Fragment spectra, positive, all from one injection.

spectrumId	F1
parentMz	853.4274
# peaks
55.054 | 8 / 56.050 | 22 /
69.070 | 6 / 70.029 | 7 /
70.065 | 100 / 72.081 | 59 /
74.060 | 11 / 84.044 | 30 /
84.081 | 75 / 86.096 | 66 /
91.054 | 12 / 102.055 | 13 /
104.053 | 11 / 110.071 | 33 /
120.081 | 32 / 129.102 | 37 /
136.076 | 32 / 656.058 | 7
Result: By mass alone: 136.076 C8H10NO+, 120.081 C8H10N+, 110.071 C5H8N3+, 102.055 C4H8NO2+, 91.054 C7H7+, 86.096 C5H12N+, 84.081 C5H10N+, 84.044 C4H6NO+, 74.060 C3H8NO+, 72.081 C4H10N+, 70.065 C4H8N+, 70.029 C3H4NO+, 69.070 C5H9+, 56.050 C3H6N+, 55.054 C4H7+. Possible markers: 136.076 (tyrosine immonium), 120.081 (phenylalanine immonium), 110.071 (histidine immonium). Observed at 312 s.

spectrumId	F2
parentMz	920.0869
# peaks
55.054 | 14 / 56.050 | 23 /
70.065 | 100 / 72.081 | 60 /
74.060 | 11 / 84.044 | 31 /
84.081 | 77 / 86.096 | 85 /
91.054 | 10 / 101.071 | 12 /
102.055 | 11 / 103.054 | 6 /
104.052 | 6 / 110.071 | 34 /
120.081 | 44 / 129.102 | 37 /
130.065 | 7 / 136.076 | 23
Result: By mass alone: 136.076 C8H10NO+, 130.065 C9H8N+, 129.102 C6H13N2O+, 120.081 C8H10N+, 110.071 C5H8N3+, 103.054 C8H7+, 102.055 C4H8NO2+, 101.071 C4H9N2O+, 91.054 C7H7+, 86.096 C5H12N+, 84.081 C5H10N+, 84.044 C4H6NO+, 74.060 C3H8NO+, 72.081 C4H10N+, 70.065 C4H8N+, 56.050 C3H6N+, 55.054 C4H7+. Possible markers: 136.076 (tyrosine immonium), 120.081 (phenylalanine immonium), 110.071 (histidine immonium). Observed at 310 s.

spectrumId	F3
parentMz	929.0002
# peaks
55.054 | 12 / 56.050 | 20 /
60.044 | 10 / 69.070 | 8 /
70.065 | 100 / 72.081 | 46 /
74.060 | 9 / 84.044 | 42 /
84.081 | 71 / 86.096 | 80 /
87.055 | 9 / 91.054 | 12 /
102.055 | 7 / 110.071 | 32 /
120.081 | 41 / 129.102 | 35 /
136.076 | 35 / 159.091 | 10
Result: By mass alone: 159.091 C10H11N2+, 136.076 C8H10NO+, 129.102 C6H13N2O+, 120.081 C8H10N+, 110.071 C5H8N3+, 102.055 C4H8NO2+, 91.054 C7H7+, 87.055 C3H7N2O+, 86.096 C5H12N+, 84.081 C5H10N+, 84.044 C4H6NO+, 74.060 C3H8NO+, 72.081 C4H10N+, 70.065 C4H8N+, 69.070 C5H9+, 60.044 C2H6NO+, 56.050 C3H6N+, 55.054 C4H7+. Possible markers: 136.076 (tyrosine immonium), 120.081 (phenylalanine immonium), 110.071 (histidine immonium). Observed at 312 s.

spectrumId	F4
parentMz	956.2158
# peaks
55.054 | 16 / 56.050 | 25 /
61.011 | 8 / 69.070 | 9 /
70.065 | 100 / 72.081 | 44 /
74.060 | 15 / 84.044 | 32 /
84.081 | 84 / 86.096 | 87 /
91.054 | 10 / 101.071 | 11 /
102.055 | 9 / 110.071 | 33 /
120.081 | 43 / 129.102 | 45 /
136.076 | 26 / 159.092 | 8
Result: By mass alone: 159.092 C10H11N2+, 136.076 C8H10NO+, 129.102 C6H13N2O+, 120.081 C8H10N+, 110.071 C5H8N3+, 102.055 C4H8NO2+, 101.071 C4H9N2O+, 91.054 C7H7+, 86.096 C5H12N+, 84.081 C5H10N+, 84.044 C4H6NO+, 74.060 C3H8NO+, 72.081 C4H10N+, 70.065 C4H8N+, 69.070 C5H9+, 56.050 C3H6N+, 55.054 C4H7+. Possible markers: 136.076 (tyrosine immonium), 120.081 (phenylalanine immonium), 110.071 (histidine immonium). Observed at 315 s.

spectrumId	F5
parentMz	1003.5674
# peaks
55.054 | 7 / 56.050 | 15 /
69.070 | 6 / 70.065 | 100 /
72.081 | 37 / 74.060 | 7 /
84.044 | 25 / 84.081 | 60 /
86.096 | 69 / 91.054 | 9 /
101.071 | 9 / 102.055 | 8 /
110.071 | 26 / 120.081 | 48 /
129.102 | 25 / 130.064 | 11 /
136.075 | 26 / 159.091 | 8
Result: By mass alone: 159.091 C10H11N2+, 136.075 C8H10NO+, 130.064 C9H8N+, 129.102 C6H13N2O+, 120.081 C8H10N+, 102.055 C4H8NO2+, 101.071 C4H9N2O+, 91.054 C7H7+, 86.096 C5H12N+, 84.081 C5H10N+, 84.044 C4H6NO+, 74.060 C3H8NO+, 72.081 C4H10N+, 70.065 C4H8N+, 69.070 C5H9+, 56.050 C3H6N+, 55.054 C4H7+. Possible markers: 136.075 (tyrosine immonium), 120.081 (phenylalanine immonium), 86.096 (leucine or isoleucine immonium). Observed at 311 s.

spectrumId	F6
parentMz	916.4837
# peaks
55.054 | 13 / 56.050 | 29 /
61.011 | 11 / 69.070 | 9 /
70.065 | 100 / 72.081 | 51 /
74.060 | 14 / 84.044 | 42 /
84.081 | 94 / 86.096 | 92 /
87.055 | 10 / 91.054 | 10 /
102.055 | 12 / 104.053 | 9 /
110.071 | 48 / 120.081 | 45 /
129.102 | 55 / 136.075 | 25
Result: By mass alone: 136.075 C8H10NO+, 129.102 C6H13N2O+, 120.081 C8H10N+, 110.071 C5H8N3+, 102.055 C4H8NO2+, 91.054 C7H7+, 87.055 C3H7N2O+, 86.096 C5H12N+, 84.081 C5H10N+, 84.044 C4H6NO+, 74.060 C3H8NO+, 72.081 C4H10N+, 70.065 C4H8N+, 69.070 C5H9+, 56.050 C3H6N+, 55.054 C4H7+. Possible markers: 136.075 (tyrosine immonium), 120.081 (phenylalanine immonium), 110.071 (histidine immonium). Observed at 316 s.

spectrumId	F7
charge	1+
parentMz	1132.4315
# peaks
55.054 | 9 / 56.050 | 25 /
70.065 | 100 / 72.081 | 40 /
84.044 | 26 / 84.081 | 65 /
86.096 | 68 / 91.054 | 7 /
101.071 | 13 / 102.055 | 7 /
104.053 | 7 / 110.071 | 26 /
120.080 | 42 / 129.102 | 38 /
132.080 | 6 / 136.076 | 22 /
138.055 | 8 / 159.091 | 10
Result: By mass alone: 159.091 C10H11N2+, 138.055 C7H8NO2+, 136.076 C8H10NO+, 132.080 C9H10N+, 129.102 C6H13N2O+, 120.080 C8H10N+, 110.071 C5H8N3+, 102.055 C4H8NO2+, 101.071 C4H9N2O+, 91.054 C7H7+, 86.096 C5H12N+, 84.081 C5H10N+, 84.044 C4H6NO+, 72.081 C4H10N+, 70.065 C4H8N+, 56.050 C3H6N+, 55.054 C4H7+. Possible markers: 136.076 (tyrosine immonium), 120.080 (phenylalanine immonium), 110.071 (histidine immonium). Observed at 314 s.

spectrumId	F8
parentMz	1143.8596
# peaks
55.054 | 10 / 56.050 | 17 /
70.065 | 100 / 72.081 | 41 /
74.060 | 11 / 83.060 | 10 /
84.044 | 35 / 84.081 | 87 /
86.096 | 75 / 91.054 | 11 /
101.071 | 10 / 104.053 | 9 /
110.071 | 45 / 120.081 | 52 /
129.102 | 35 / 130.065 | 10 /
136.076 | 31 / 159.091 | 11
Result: By mass alone: 159.091 C10H11N2+, 136.076 C8H10NO+, 130.065 C9H8N+, 129.102 C6H13N2O+, 120.081 C8H10N+, 110.071 C5H8N3+, 101.071 C4H9N2O+, 91.054 C7H7+, 86.096 C5H12N+, 84.081 C5H10N+, 84.044 C4H6NO+, 83.060 C4H7N2+, 74.060 C3H8NO+, 72.081 C4H10N+, 70.065 C4H8N+, 56.050 C3H6N+, 55.054 C4H7+. Possible markers: 136.076 (tyrosine immonium), 120.081 (phenylalanine immonium), 110.071 (histidine immonium). Observed at 314 s.

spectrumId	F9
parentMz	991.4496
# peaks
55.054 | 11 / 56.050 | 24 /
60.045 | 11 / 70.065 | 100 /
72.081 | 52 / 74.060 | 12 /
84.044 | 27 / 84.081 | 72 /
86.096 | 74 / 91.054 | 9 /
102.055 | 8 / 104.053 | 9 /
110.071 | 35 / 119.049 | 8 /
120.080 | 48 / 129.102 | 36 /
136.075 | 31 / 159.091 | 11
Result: By mass alone: 159.091 C10H11N2+, 136.075 C8H10NO+, 129.102 C6H13N2O+, 120.080 C8H10N+, 110.071 C5H8N3+, 102.055 C4H8NO2+, 91.054 C7H7+, 86.096 C5H12N+, 84.081 C5H10N+, 84.044 C4H6NO+, 74.060 C3H8NO+, 72.081 C4H10N+, 70.065 C4H8N+, 60.045 C2H6NO+, 56.050 C3H6N+, 55.054 C4H7+. Possible markers: 136.075 (tyrosine immonium), 120.080 (phenylalanine immonium), 110.071 (histidine immonium). Observed at 313 s.

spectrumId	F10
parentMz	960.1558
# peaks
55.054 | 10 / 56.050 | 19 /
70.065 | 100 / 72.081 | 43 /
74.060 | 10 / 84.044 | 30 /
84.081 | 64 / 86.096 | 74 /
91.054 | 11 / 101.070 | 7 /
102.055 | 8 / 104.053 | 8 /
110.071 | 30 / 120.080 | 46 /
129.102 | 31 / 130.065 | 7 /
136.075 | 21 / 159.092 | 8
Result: By mass alone: 159.092 C10H11N2+, 136.075 C8H10NO+, 130.065 C9H8N+, 120.080 C8H10N+, 110.071 C5H8N3+, 102.055 C4H8NO2+, 101.070 C4H9N2O+, 91.054 C7H7+, 86.096 C5H12N+, 84.081 C5H10N+, 84.044 C4H6NO+, 74.060 C3H8NO+, 72.081 C4H10N+, 70.065 C4H8N+, 56.050 C3H6N+, 55.054 C4H7+. Possible markers: 136.075 (tyrosine immonium), 120.080 (phenylalanine immonium), 110.071 (histidine immonium). Observed at 312 s.

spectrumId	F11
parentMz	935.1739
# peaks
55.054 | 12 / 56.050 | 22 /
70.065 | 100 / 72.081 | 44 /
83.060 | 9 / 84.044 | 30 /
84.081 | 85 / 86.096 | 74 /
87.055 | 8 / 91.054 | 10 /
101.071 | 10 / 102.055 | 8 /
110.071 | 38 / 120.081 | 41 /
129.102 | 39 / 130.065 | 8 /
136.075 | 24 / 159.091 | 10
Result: By mass alone: 159.091 C10H11N2+, 130.065 C9H8N+, 129.102 C6H13N2O+, 120.081 C8H10N+, 110.071 C5H8N3+, 102.055 C4H8NO2+, 101.071 C4H9N2O+, 91.054 C7H7+, 87.055 C3H7N2O+, 86.096 C5H12N+, 84.081 C5H10N+, 84.044 C4H6NO+, 83.060 C4H7N2+, 72.081 C4H10N+, 70.065 C4H8N+, 56.050 C3H6N+, 55.054 C4H7+. Possible markers: 120.081 (phenylalanine immonium), 110.071 (histidine immonium), 86.096 (leucine or isoleucine immonium). Observed at 315 s.

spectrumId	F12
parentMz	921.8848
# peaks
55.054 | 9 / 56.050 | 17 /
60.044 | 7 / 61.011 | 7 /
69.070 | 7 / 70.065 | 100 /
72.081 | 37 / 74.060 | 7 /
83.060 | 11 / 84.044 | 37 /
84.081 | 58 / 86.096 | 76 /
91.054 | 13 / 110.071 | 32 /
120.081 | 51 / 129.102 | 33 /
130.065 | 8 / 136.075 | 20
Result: By mass alone: 130.065 C9H8N+, 129.102 C6H13N2O+, 120.081 C8H10N+, 110.071 C5H8N3+, 91.054 C7H7+, 86.096 C5H12N+, 84.081 C5H10N+, 84.044 C4H6NO+, 83.060 C4H7N2+, 74.060 C3H8NO+, 72.081 C4H10N+, 70.065 C4H8N+, 69.070 C5H9+, 60.044 C2H6NO+, 56.050 C3H6N+, 55.054 C4H7+. Possible markers: 120.081 (phenylalanine immonium), 110.071 (histidine immonium), 86.096 (leucine or isoleucine immonium). Observed at 314 s.

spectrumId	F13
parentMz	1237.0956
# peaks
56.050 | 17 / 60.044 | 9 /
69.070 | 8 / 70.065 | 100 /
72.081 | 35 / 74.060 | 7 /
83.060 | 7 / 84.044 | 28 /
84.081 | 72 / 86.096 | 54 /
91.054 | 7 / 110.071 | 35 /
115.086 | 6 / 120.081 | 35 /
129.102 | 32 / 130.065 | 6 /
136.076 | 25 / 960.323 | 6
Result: By mass alone: 136.076 C8H10NO+, 130.065 C9H8N+, 129.102 C6H13N2O+, 120.081 C8H10N+, 115.086 C5H11N2O+, 110.071 C5H8N3+, 91.054 C7H7+, 86.096 C5H12N+, 84.081 C5H10N+, 84.044 C4H6NO+, 83.060 C4H7N2+, 74.060 C3H8NO+, 72.081 C4H10N+, 70.065 C4H8N+, 69.070 C5H9+, 60.044 C2H6NO+, 56.050 C3H6N+. Possible markers: 136.076 (tyrosine immonium), 120.081 (phenylalanine immonium), 110.071 (histidine immonium). Observed at 311 s.

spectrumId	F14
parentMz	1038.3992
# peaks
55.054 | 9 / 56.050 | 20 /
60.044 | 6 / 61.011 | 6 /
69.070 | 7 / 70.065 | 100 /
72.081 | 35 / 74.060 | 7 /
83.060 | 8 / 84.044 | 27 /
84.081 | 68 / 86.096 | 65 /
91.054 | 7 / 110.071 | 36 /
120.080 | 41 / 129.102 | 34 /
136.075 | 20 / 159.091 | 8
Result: By mass alone: 159.091 C10H11N2+, 129.102 C6H13N2O+, 120.080 C8H10N+, 110.071 C5H8N3+, 91.054 C7H7+, 86.096 C5H12N+, 84.081 C5H10N+, 84.044 C4H6NO+, 83.060 C4H7N2+, 74.060 C3H8NO+, 72.081 C4H10N+, 70.065 C4H8N+, 69.070 C5H9+, 60.044 C2H6NO+, 56.050 C3H6N+, 55.054 C4H7+. Possible markers: 120.080 (phenylalanine immonium), 110.071 (histidine immonium), 86.096 (leucine or isoleucine immonium). Observed at 312 s.

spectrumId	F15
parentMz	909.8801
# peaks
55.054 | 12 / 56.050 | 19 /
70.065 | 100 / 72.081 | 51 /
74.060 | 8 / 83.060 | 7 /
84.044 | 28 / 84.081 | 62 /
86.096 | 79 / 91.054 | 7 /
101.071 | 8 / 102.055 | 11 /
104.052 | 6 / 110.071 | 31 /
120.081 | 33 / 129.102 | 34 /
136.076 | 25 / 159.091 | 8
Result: By mass alone: 159.091 C10H11N2+, 136.076 C8H10NO+, 129.102 C6H13N2O+, 120.081 C8H10N+, 110.071 C5H8N3+, 102.055 C4H8NO2+, 101.071 C4H9N2O+, 91.054 C7H7+, 86.096 C5H12N+, 84.081 C5H10N+, 84.044 C4H6NO+, 83.060 C4H7N2+, 74.060 C3H8NO+, 72.081 C4H10N+, 70.065 C4H8N+, 56.050 C3H6N+, 55.054 C4H7+. Possible markers: 136.076 (tyrosine immonium), 120.081 (phenylalanine immonium), 110.071 (histidine immonium). Observed at 315 s.

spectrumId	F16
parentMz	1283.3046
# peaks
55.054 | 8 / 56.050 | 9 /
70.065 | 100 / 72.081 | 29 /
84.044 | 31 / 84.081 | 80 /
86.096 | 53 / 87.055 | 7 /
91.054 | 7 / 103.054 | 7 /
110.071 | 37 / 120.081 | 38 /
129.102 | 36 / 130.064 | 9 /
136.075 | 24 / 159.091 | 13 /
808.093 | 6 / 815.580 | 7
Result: By mass alone: 159.091 C10H11N2+, 130.064 C9H8N+, 129.102 C6H13N2O+, 120.081 C8H10N+, 110.071 C5H8N3+, 103.054 C8H7+, 91.054 C7H7+, 87.055 C3H7N2O+, 86.096 C5H12N+, 84.081 C5H10N+, 84.044 C4H6NO+, 72.081 C4H10N+, 70.065 C4H8N+, 56.050 C3H6N+, 55.054 C4H7+. Possible markers: 120.081 (phenylalanine immonium), 110.071 (histidine immonium), 86.096 (leucine or isoleucine immonium). Observed at 312 s.

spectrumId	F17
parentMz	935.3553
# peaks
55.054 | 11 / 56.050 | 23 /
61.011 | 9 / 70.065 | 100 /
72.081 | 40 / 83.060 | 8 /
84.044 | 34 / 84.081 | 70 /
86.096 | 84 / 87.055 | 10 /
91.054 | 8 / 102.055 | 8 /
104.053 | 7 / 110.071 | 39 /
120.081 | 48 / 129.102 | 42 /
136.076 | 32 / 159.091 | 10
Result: By mass alone: 159.091 C10H11N2+, 136.076 C8H10NO+, 129.102 C6H13N2O+, 120.081 C8H10N+, 110.071 C5H8N3+, 102.055 C4H8NO2+, 91.054 C7H7+, 87.055 C3H7N2O+, 86.096 C5H12N+, 84.081 C5H10N+, 84.044 C4H6NO+, 83.060 C4H7N2+, 72.081 C4H10N+, 70.065 C4H8N+, 56.050 C3H6N+, 55.054 C4H7+. Possible markers: 136.076 (tyrosine immonium), 120.081 (phenylalanine immonium), 110.071 (histidine immonium). Observed at 316 s.

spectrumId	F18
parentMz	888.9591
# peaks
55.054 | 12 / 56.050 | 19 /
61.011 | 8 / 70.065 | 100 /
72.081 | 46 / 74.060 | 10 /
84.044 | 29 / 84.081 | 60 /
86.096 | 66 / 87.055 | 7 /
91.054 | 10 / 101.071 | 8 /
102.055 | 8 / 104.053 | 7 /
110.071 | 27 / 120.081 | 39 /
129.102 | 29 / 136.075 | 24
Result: By mass alone: 136.075 C8H10NO+, 129.102 C6H13N2O+, 120.081 C8H10N+, 110.071 C5H8N3+, 102.055 C4H8NO2+, 101.071 C4H9N2O+, 91.054 C7H7+, 87.055 C3H7N2O+, 86.096 C5H12N+, 84.081 C5H10N+, 84.044 C4H6NO+, 74.060 C3H8NO+, 72.081 C4H10N+, 70.065 C4H8N+, 56.050 C3H6N+, 55.054 C4H7+. Possible markers: 136.075 (tyrosine immonium), 120.081 (phenylalanine immonium), 110.071 (histidine immonium). Observed at 315 s.

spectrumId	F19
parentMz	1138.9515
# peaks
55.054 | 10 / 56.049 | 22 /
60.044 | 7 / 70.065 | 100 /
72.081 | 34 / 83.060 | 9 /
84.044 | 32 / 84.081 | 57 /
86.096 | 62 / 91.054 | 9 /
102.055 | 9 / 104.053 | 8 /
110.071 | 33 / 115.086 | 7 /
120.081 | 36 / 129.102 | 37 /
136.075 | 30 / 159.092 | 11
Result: By mass alone: 159.092 C10H11N2+, 136.075 C8H10NO+, 129.102 C6H13N2O+, 120.081 C8H10N+, 115.086 C5H11N2O+, 102.055 C4H8NO2+, 91.054 C7H7+, 86.096 C5H12N+, 84.081 C5H10N+, 84.044 C4H6NO+, 83.060 C4H7N2+, 72.081 C4H10N+, 70.065 C4H8N+, 60.044 C2H6NO+, 56.049 C3H6N+, 55.054 C4H7+. Possible markers: 136.075 (tyrosine immonium), 120.081 (phenylalanine immonium), 86.096 (leucine or isoleucine immonium). Observed at 313 s.

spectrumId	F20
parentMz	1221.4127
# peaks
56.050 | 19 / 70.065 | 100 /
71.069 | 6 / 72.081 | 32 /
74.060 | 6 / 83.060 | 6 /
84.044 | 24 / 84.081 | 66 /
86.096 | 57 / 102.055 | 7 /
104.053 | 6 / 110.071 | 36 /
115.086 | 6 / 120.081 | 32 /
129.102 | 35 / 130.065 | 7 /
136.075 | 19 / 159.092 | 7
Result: By mass alone: 130.065 C9H8N+, 120.081 C8H10N+, 115.086 C5H11N2O+, 110.071 C5H8N3+, 102.055 C4H8NO2+, 86.096 C5H12N+, 84.081 C5H10N+, 84.044 C4H6NO+, 83.060 C4H7N2+, 74.060 C3H8NO+, 72.081 C4H10N+, 70.065 C4H8N+, 56.050 C3H6N+. Possible markers: 120.081 (phenylalanine immonium), 110.071 (histidine immonium), 86.096 (leucine or isoleucine immonium). Observed at 313 s.

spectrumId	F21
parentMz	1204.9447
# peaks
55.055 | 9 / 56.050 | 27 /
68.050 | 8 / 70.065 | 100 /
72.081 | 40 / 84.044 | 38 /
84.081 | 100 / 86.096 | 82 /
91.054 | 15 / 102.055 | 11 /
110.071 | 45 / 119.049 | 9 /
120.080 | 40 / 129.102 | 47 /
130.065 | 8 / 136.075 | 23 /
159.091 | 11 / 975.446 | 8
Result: By mass alone: 159.091 C10H11N2+, 136.075 C8H10NO+, 130.065 C9H8N+, 129.102 C6H13N2O+, 120.080 C8H10N+, 102.055 C4H8NO2+, 91.054 C7H7+, 86.096 C5H12N+, 84.081 C5H10N+, 84.044 C4H6NO+, 72.081 C4H10N+, 70.065 C4H8N+, 68.050 C4H6N+, 56.050 C3H6N+, 55.055 C4H7+. Possible markers: 136.075 (tyrosine immonium), 120.080 (phenylalanine immonium), 86.096 (leucine or isoleucine immonium). Observed at 313 s.

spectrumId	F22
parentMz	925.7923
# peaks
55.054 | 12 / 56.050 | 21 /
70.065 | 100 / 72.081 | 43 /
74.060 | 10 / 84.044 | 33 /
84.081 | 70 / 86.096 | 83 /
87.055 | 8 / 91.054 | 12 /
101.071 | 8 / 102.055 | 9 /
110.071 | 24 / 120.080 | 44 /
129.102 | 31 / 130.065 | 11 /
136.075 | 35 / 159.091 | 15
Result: By mass alone: 159.091 C10H11N2+, 136.075 C8H10NO+, 130.065 C9H8N+, 129.102 C6H13N2O+, 120.080 C8H10N+, 110.071 C5H8N3+, 102.055 C4H8NO2+, 101.071 C4H9N2O+, 91.054 C7H7+, 87.055 C3H7N2O+, 86.096 C5H12N+, 84.081 C5H10N+, 84.044 C4H6NO+, 74.060 C3H8NO+, 72.081 C4H10N+, 70.065 C4H8N+, 56.050 C3H6N+, 55.054 C4H7+. Possible markers: 136.075 (tyrosine immonium), 120.080 (phenylalanine immonium), 110.071 (histidine immonium). Observed at 315 s.

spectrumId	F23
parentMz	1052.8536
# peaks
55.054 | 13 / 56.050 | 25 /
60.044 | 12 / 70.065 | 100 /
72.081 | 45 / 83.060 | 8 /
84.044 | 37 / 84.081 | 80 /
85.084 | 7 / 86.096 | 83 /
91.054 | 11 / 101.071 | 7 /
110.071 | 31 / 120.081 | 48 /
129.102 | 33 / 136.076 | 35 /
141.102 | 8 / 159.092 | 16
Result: By mass alone: 159.092 C10H11N2+, 141.102 C7H13N2O+, 136.076 C8H10NO+, 129.102 C6H13N2O+, 120.081 C8H10N+, 110.071 C5H8N3+, 101.071 C4H9N2O+, 91.054 C7H7+, 86.096 C5H12N+, 84.081 C5H10N+, 84.044 C4H6NO+, 83.060 C4H7N2+, 72.081 C4H10N+, 70.065 C4H8N+, 60.044 C2H6NO+, 56.050 C3H6N+, 55.054 C4H7+. Possible markers: 159.092 (tryptophan immonium), 136.076 (tyrosine immonium), 120.081 (phenylalanine immonium). Observed at 312 s.

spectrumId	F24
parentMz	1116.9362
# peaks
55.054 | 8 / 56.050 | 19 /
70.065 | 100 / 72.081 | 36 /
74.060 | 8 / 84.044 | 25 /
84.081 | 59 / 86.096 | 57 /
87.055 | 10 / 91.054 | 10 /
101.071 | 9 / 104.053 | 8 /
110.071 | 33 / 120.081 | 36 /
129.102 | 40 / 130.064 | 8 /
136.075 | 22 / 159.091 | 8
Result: By mass alone: 159.091 C10H11N2+, 136.075 C8H10NO+, 130.064 C9H8N+, 129.102 C6H13N2O+, 120.081 C8H10N+, 110.071 C5H8N3+, 101.071 C4H9N2O+, 91.054 C7H7+, 87.055 C3H7N2O+, 86.096 C5H12N+, 84.081 C5H10N+, 84.044 C4H6NO+, 74.060 C3H8NO+, 72.081 C4H10N+, 70.065 C4H8N+, 56.050 C3H6N+, 55.054 C4H7+. Possible markers: 136.075 (tyrosine immonium), 120.081 (phenylalanine immonium), 110.071 (histidine immonium). Observed at 311 s.

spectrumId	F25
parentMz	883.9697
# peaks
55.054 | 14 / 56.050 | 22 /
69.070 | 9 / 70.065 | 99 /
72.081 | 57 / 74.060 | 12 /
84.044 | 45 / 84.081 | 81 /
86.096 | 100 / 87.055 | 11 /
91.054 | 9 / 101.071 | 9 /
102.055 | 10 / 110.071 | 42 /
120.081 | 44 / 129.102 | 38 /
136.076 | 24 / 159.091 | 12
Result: By mass alone: 159.091 C10H11N2+, 136.076 C8H10NO+, 129.102 C6H13N2O+, 120.081 C8H10N+, 110.071 C5H8N3+, 102.055 C4H8NO2+, 101.071 C4H9N2O+, 91.054 C7H7+, 87.055 C3H7N2O+, 86.096 C5H12N+, 84.081 C5H10N+, 84.044 C4H6NO+, 74.060 C3H8NO+, 72.081 C4H10N+, 70.065 C4H8N+, 69.070 C5H9+, 56.050 C3H6N+, 55.054 C4H7+. Possible markers: 136.076 (tyrosine immonium), 120.081 (phenylalanine immonium), 110.071 (histidine immonium). Observed at 312 s.

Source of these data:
Sample origin: Mus musculus
Instrument: Q Exactive
Strain: C57BL/6J
Material: feces
Method: Q Exactive
Project: Hyperglycemic Gut Antibiotic Resilience
